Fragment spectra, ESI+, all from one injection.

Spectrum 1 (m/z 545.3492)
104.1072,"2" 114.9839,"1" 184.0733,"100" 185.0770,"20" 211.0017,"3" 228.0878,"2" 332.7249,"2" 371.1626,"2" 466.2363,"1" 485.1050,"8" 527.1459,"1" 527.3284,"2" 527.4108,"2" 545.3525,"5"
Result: Ion formula probably C31H50N2O4P+. Another ion of the same compound would help confirm this. Elutes at 379 s.
Peaks: 184.0733 = C5H15NO4P+; 545.3525 = precursor

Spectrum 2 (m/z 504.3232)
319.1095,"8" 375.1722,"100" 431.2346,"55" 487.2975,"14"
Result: Ion formula probably C29H47NO4P+. Elutes at 322 s.
Possible structures for C29H43O4P [M+NH4]+ (probability): CC(C)(C)c1cc2c(c(C(C)(C)C)c1)OP(=O)(O)Oc1c(cc(C(C)(C)C)cc1C(C)(C)C)C2: 0.47; none of these: 0.53
Peaks: 319.1095 = C17H20O4P+; 375.1722 = C21H28O4P+; 431.2346 = C25H36O4P+ loss of C4H11N; 487.2975 = C29H44O4P+ loss of NH3

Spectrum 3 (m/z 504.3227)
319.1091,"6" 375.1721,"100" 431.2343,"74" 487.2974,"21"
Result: Ion formula probably C29H47NO4P+. Elutes at 359 s.
Possible structures for C29H43O4P [M+NH4]+ (probability): CC(C)(C)c1cc2c(c(C(C)(C)C)c1)OP(=O)(O)Oc1c(cc(C(C)(C)C)cc1C(C)(C)C)C2: 0.47; none of these: 0.53
Peaks: 319.1091 = C17H20O4P+; 375.1721 = C21H28O4P+; 431.2343 = C25H36O4P+ loss of C4H11N; 487.2974 = C29H44O4P+ loss of NH3

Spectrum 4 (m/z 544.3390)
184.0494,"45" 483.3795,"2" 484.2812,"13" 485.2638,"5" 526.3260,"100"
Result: Ion formula probably C28H51NO7P+. A better scan would help confirm this. Elutes at 400 s.

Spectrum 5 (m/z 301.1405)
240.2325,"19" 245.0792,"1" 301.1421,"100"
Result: Ion formula probably C16H22NaO4+. A better scan would help confirm this. Elutes at 350 s.

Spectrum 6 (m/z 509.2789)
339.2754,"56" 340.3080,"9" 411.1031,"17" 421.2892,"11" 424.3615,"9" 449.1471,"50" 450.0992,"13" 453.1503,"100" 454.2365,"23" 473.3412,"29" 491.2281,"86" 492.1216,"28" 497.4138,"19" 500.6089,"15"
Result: Ion formula probably C29H43NaO4P+. Another ion of the same compound would help confirm this. Some main peaks are unassigned, so the spectrum may be mixed. Elutes at 329 s.

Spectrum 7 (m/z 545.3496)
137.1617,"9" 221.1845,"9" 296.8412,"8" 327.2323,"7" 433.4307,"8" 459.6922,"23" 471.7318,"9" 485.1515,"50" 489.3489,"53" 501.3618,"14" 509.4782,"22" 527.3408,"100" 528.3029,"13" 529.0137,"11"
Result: Mass differences fit H2O to 527.3408, CO2 to 501.3618. Elutes at 321 s.

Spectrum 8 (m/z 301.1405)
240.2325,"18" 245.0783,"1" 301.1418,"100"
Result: Ion formula C16H22NaO4+; adduct and structure open. Another ion of the same compound would help confirm this. Elutes at 375 s.

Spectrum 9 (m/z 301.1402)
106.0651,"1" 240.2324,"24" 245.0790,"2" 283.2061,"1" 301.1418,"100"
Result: Ion formula probably C16H22NaO4+. Elutes at 403 s.

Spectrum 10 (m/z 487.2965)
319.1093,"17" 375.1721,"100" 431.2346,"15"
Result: Tentatively CC(C)(C)c1cc2c(c(C(C)(C)C)c1)OP(=O)(O)Oc1c(cc(C(C)(C)C)cc1C(C)(C)C)C2 (C29H43O4P, [M+H]+). Class: Organic phosphoric acids and derivatives. Elutes at 350 s.
Possible structures for C29H43O4P [M+H]+ (probability): CC(C)(C)c1cc2c(c(C(C)(C)C)c1)OP(=O)(O)Oc1c(cc(C(C)(C)C)cc1C(C)(C)C)C2: 0.53; CC(C)(C)c1ccc2c(C(C)(C)C)c1Cc1c(C(C)(C)C)ccc(c1C(C)(C)C)OP(=O)(O)O2: 0.04; COP1(=O)Oc2c(cc(C(C)(C)C)cc2C(C)(C)C)-c2cc(C(C)(C)C)cc(C(C)(C)C)c2O1: 0.04; CC(C)(C)c1cc2c(c(C(C)(C)C)c1)Cc1c(cc(C(C)(C)C)cc1C(C)(C)C)OP(=O)(O)O2: 0.04; none of these: 0.35
Peaks: 319.1093 = C17H20O4P+; 375.1721 = C21H28O4P+; 431.2346 = C25H36O4P+ loss of C4H8

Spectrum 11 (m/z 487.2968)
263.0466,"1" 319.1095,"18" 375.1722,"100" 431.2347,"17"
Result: Tentatively CC(C)(C)c1cc2c(c(C(C)(C)C)c1)OP(=O)(O)Oc1c(cc(C(C)(C)C)cc1C(C)(C)C)C2 (C29H43O4P, [M+H]+). Class: Organic phosphoric acids and derivatives. Elutes at 323 s.
Possible structures for C29H43O4P [M+H]+ (probability): CC(C)(C)c1cc2c(c(C(C)(C)C)c1)OP(=O)(O)Oc1c(cc(C(C)(C)C)cc1C(C)(C)C)C2: 0.54; CC(C)(C)c1ccc2c(C(C)(C)C)c1Cc1c(C(C)(C)C)ccc(c1C(C)(C)C)OP(=O)(O)O2: 0.04; COP1(=O)Oc2c(cc(C(C)(C)C)cc2C(C)(C)C)-c2cc(C(C)(C)C)cc(C(C)(C)C)c2O1: 0.04; CC(C)(C)c1cc2c(c(C(C)(C)C)c1)Cc1c(cc(C(C)(C)C)cc1C(C)(C)C)OP(=O)(O)O2: 0.04; none of these: 0.34
Peaks: 319.1095 = C17H20O4P+; 375.1722 = C21H28O4P+; 431.2347 = C25H36O4P+ loss of C4H8

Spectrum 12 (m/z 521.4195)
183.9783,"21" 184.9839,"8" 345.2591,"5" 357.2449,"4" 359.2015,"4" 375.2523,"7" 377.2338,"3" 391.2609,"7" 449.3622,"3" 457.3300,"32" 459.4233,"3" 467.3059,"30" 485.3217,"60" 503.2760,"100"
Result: Ion formula probably C32H57O5+. A better scan would help confirm this. Some main peaks are unassigned, so the spectrum may be mixed. Elutes at 393 s.

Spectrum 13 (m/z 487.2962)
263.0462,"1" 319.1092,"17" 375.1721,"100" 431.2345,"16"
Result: Tentatively CC(C)(C)c1cc2c(c(C(C)(C)C)c1)OP(=O)(O)Oc1c(cc(C(C)(C)C)cc1C(C)(C)C)C2 (C29H43O4P, [M+H]+). Class: Organic phosphoric acids and derivatives. Elutes at 360 s.
Possible structures for C29H43O4P [M+H]+ (probability): CC(C)(C)c1cc2c(c(C(C)(C)C)c1)OP(=O)(O)Oc1c(cc(C(C)(C)C)cc1C(C)(C)C)C2: 0.54; CC(C)(C)c1ccc2c(C(C)(C)C)c1Cc1c(C(C)(C)C)ccc(c1C(C)(C)C)OP(=O)(O)O2: 0.04; COP1(=O)Oc2c(cc(C(C)(C)C)cc2C(C)(C)C)-c2cc(C(C)(C)C)cc(C(C)(C)C)c2O1: 0.04; CC(C)(C)c1cc2c(c(C(C)(C)C)c1)Cc1c(cc(C(C)(C)C)cc1C(C)(C)C)OP(=O)(O)O2: 0.04; none of these: 0.34
Peaks: 319.1092 = C17H20O4P+; 375.1721 = C21H28O4P+; 431.2345 = C25H36O4P+ loss of C4H8

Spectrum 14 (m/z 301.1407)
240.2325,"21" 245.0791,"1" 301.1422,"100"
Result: Ion formula C16H22NaO4+; adduct and structure open. Another ion of the same compound would help confirm this. Elutes at 325 s.

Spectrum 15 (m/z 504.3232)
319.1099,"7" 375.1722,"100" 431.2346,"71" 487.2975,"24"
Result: Ion formula probably C29H47NO4P+. Elutes at 349 s.
Possible structures for C29H43O4P [M+NH4]+ (probability): CC(C)(C)c1cc2c(c(C(C)(C)C)c1)OP(=O)(O)Oc1c(cc(C(C)(C)C)cc1C(C)(C)C)C2: 0.47; none of these: 0.53
Peaks: 319.1099 = C17H20O4P+; 375.1722 = C21H28O4P+; 431.2346 = C25H36O4P+ loss of C4H11N; 487.2975 = C29H44O4P+ loss of NH3

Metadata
Source: Homo sapiens
MS platform: LTQ Velos ETD
Method: LC-MS/MS lipidomics positive mode
Material: blood plasma
Clinical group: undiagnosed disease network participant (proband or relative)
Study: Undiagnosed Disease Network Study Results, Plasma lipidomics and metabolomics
